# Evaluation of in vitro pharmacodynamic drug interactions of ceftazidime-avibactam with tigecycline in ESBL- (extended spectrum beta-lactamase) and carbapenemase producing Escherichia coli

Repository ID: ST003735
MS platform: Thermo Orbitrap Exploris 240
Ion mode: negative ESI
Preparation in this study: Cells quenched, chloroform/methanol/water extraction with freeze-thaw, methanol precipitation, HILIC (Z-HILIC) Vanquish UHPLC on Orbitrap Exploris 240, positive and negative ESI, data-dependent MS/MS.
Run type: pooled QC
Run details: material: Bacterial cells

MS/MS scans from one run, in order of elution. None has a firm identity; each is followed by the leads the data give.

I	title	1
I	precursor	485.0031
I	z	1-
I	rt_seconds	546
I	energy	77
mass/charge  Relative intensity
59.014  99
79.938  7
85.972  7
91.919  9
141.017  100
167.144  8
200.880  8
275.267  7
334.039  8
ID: Likely salt cluster ion: C12H18O12Na4K-. This scan alone may not settle the call. Confidence 0.80.

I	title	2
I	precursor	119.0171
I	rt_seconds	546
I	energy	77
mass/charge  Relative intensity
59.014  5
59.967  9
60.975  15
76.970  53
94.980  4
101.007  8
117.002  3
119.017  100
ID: Best ion formula, uncertain: C4H7O2S-. Likely class: Sulfonyls. Confidence 0.51.
Annotated peaks: 59.014 C2H3O2- (C2H4S lost); 60.975 CHOS- (C3H6O lost); 76.970 CHO2S- (C3H6 lost); 101.007 C4H5OS- (H2O lost); 119.017 precursor

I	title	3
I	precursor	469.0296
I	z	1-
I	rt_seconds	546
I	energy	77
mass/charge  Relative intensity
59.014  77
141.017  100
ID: Likely salt cluster ion: C12H18O12Na5-. Confidence 0.92.

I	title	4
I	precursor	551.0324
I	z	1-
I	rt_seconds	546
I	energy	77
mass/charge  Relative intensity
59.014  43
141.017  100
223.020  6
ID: Likely salt cluster ion: C14H21O14Na6-. Confidence 0.94.

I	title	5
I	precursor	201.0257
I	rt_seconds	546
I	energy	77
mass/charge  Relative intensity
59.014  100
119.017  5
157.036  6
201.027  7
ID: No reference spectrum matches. Tentative formulas, best first: C5H13O4S2- 0.26.

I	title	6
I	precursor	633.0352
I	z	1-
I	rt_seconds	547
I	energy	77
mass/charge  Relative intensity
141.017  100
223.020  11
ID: Likely salt cluster ion: C16H24O16Na7-. Confidence 0.73.

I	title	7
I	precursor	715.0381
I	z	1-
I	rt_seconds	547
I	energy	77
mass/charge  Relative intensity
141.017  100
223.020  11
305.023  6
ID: Likely salt cluster ion: C18H27O18Na8-. Confidence 0.65.

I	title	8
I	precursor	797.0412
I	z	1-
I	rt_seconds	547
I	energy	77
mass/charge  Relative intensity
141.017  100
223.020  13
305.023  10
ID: Likely salt cluster ion: C20H30O20Na9-. Confidence 0.82.

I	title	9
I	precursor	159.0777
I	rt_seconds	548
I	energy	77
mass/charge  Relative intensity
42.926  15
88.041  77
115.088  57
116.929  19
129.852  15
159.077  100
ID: [M-H]- of C6H12N2O3; a weak lead is alanyl-L-alanine, CC(N)C(=O)NC(C)C(=O)O or something close to it. Likely class: Carboxylic acids and derivatives. Confidence 0.52.
Structure candidates for C6H12N2O3 [M-H]-, most likely first: alanyl-L-alanine, CC(N)C(=O)NC(C)C(=O)O: 48%; CC(N)=C(O)NC(C)C(=O)O: 7%; other: 45%
Annotated peaks: 88.041 C3H6NO2- (C3H5NO lost); 115.088 C5H11N2O- (CO2 lost); 159.077 precursor

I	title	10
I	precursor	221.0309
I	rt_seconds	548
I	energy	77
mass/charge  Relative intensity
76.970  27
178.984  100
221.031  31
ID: Reads as inorganic or metal-containing ion. Confidence 0.80.

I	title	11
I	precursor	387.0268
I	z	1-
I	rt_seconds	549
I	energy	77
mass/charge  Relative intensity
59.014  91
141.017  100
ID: Likely salt cluster ion: C10H15O10Na4-. Confidence 0.95.

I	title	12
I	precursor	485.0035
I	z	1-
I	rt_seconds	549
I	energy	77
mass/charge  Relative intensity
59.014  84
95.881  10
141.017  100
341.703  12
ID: Likely salt cluster ion: C12H18O12Na4K-. This scan alone may not settle the call. Confidence 0.80.

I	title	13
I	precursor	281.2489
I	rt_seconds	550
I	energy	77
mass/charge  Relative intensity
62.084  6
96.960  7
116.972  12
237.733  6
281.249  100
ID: The ion is C18H33O2-.

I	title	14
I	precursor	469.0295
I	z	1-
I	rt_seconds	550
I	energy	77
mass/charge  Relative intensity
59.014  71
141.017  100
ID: Likely salt cluster ion: C12H18O12Na5-. Confidence 0.92.

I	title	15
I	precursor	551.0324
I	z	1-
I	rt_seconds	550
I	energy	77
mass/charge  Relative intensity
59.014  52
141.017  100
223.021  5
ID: Likely salt cluster ion: C14H21O14Na6-. Confidence 0.94.

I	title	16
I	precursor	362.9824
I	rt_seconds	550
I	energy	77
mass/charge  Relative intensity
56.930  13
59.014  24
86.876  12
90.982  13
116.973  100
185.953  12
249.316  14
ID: Reads as inorganic or metal-containing ion. Confidence 0.65.
